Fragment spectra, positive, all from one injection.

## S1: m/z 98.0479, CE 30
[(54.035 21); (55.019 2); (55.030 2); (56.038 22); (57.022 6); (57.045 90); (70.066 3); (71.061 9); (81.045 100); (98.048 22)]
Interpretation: Small ions: 81.045 C4H5N2+. The spectrum may be mixed. RT = 23.7 min

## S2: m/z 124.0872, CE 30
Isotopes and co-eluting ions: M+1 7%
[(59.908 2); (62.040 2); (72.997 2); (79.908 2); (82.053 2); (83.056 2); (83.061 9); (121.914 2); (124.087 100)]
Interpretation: Ion formula probably C6H10N3+. A better scan would help confirm this. RT = 23.7 min.
Fragment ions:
  124.087 C6H10N3+ (precursor)
  83.061 C4H7N2+

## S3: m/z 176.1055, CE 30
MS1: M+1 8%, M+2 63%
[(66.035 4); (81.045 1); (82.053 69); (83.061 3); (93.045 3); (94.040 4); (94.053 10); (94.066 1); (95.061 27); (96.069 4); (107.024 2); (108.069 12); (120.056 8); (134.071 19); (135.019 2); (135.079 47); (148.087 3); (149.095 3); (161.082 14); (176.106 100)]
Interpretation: Small ions: 161.082 C8H9N4+, 134.071 C7H8N3+, 120.056 C6H6N3+. RT = 23.7 min

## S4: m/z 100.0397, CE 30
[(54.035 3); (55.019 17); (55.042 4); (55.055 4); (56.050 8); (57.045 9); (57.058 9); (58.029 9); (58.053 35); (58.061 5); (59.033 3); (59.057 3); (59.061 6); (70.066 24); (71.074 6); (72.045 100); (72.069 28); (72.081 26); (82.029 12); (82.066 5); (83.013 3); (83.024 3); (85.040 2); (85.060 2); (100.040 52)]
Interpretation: Ion formula probably C4H6NO2+. RT = 23.7 min.
Fragment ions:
  100.040 C4H6NO2+ (precursor)
  82.029 C4H4NO+
  72.045 C3H6NO+
  58.029 C2H4NO+
  56.050 C3H6N+
  55.019 C3H3O+
Ranked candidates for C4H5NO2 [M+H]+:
  16% Succinimide, O=C1CCC(=O)N1
  84% not listed

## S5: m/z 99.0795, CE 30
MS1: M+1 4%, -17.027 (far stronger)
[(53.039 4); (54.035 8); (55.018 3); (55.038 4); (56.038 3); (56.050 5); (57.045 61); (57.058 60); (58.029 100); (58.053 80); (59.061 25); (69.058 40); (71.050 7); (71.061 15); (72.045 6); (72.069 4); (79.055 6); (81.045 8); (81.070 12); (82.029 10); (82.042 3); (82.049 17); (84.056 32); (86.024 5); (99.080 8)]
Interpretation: Small ions: 84.056 C3H6N3+, 81.070 C6H9+, 71.061 C3H7N2+, 71.050 C4H7O+. RT = 23.8 min

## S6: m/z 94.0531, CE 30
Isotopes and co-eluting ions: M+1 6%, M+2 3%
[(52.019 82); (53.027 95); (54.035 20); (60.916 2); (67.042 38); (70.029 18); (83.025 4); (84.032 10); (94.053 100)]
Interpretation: Losses from the precursor: HCN to 67.042. RT = 23.8 min

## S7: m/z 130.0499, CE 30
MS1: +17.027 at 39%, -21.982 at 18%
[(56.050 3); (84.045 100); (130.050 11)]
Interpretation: Likely formula C5H7NO3 ([M+H]+, ion C5H8NO3+). RT = 23.8 min.
Fragment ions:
  130.050 C5H8NO3+ (precursor)
  84.045 C4H6NO+
Ranked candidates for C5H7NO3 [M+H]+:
  27% Pyroglutamic acid, O=C1CCC(C(=O)O)N1
  6% 2-methylidene-1,3-oxazolidine-4-carboxylic acid, C=C1NC(C(=O)O)CO1
  5% 4-hydroxy-2,3-dihydro-1H-pyrrole-2-carboxylic acid, O=C(O)C1CC(O)=CN1
  5% 6-oxa-1-azabicyclo[3.1.0]hexane-2-carboxylic acid, O=C(O)C1CCC2ON21
  57% not listed

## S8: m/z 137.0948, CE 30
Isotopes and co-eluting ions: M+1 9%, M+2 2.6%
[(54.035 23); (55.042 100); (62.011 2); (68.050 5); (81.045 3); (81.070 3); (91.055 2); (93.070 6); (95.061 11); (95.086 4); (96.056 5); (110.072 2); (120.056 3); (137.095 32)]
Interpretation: Small ions: 96.056 C4H6N3+, 95.061 C5H7N2+, 93.070 C7H9+. RT = 23.8 min

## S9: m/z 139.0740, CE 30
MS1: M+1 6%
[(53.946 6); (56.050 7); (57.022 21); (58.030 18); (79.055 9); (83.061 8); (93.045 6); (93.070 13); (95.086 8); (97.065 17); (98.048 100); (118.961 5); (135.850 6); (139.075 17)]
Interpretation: Small ions: 97.065 C6H9O+, 93.070 C7H9+, 93.045 C5H5N2+, 83.061 C4H7N2+. RT = 23.8 min

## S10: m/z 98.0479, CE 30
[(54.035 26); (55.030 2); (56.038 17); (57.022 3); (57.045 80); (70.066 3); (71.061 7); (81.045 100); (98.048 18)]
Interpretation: Small ions: 81.045 C4H5N2+. The spectrum may be mixed. RT = 23.8 min

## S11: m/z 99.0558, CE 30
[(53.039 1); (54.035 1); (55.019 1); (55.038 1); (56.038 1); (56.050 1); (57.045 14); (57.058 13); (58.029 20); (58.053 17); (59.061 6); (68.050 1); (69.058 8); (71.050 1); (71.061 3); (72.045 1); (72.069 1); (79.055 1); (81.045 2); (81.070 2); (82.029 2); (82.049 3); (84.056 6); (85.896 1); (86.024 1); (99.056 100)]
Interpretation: Losses from the precursor: C2H2O to 57.045. Small ions: 82.029 C4H4NO+, 81.045 C4H5N2+, 72.045 C3H6NO+, 71.061 C3H7N2+, 71.050 C4H7O+. The spectrum may be mixed. RT = 23.8 min

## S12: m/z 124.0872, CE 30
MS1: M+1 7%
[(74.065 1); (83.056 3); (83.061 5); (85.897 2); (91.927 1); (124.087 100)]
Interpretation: Ion formula probably C6H10N3+. A better scan would help confirm this. RT = 23.8 min

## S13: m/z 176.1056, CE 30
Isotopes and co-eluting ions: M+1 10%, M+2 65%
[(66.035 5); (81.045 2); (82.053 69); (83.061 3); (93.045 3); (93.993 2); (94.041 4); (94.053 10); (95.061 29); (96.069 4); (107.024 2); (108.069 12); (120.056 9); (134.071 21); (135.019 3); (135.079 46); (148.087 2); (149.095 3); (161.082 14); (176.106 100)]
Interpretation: Small ions: 161.082 C8H9N4+, 134.071 C7H8N3+, 120.056 C6H6N3+. RT = 23.8 min

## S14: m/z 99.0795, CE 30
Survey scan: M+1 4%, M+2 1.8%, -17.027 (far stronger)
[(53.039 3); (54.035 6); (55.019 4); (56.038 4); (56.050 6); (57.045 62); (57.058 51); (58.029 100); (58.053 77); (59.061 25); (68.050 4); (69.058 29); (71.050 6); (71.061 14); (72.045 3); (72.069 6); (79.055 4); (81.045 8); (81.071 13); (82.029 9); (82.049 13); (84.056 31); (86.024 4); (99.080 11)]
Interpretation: Small ions: 84.056 C3H6N3+, 81.071 C6H9+, 71.061 C3H7N2+, 71.050 C4H7O+. RT = 23.8 min

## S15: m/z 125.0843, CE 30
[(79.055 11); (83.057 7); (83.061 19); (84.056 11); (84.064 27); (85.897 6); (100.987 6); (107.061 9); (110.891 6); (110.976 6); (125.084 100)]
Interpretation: Small ions: 84.056 C3H6N3+, 83.061 C4H7N2+, 79.055 C6H7+. The spectrum may be mixed. RT = 23.8 min

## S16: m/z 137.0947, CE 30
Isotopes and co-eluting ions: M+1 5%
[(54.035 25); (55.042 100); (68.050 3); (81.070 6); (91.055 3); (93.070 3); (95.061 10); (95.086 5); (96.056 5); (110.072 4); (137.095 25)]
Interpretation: Small ions: 96.056 C4H6N3+, 95.061 C5H7N2+, 81.070 C6H9+. RT = 23.8 min

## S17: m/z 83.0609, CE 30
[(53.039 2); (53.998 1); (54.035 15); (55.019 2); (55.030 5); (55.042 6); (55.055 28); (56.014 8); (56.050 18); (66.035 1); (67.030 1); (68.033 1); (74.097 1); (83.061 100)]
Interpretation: Ion formula probably C4H7N2+. The spectrum may be mixed. RT = 23.8 min.
Fragment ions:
  83.061 C4H7N2+ (precursor)
  66.035 C4H4N+
  56.050 C3H6N+
  55.030 C2H3N2+
  54.035 C3H4N+
Ranked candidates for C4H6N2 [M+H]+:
  31% Fomepizole, Cc1cn[nH]c1
  7% propanimidoyl cyanide, CCC(=N)C#N
  6% 4-methylimidazole, Cc1cnc[nH]1
  5% 2-Methylimidazole, Cc1ncc[nH]1
  51% not listed

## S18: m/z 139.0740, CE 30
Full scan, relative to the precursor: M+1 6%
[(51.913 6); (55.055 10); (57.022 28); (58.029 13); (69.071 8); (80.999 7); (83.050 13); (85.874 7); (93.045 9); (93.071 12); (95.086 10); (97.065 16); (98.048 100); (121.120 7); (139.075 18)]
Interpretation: Small ions: 97.065 C6H9O+, 95.086 C7H11+, 93.071 C7H9+, 93.045 C5H5N2+, 83.050 C5H7O+. RT = 23.9 min

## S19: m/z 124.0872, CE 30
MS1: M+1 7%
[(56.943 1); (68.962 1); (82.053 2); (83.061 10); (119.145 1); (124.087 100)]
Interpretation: Ion formula probably C6H10N3+. RT = 23.9 min.
Fragment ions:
  124.087 C6H10N3+ (precursor)
  83.061 C4H7N2+

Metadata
Organism or sample type: Mus musculus
Instrument: Thermo Q Exactive HF-X Orbitrap
Extract: acetonitrile/methanol/water 4/4/2
Treatment: fed (control)
Material: Liver
Method: HILIC positive mode
Genotype: wild type
Data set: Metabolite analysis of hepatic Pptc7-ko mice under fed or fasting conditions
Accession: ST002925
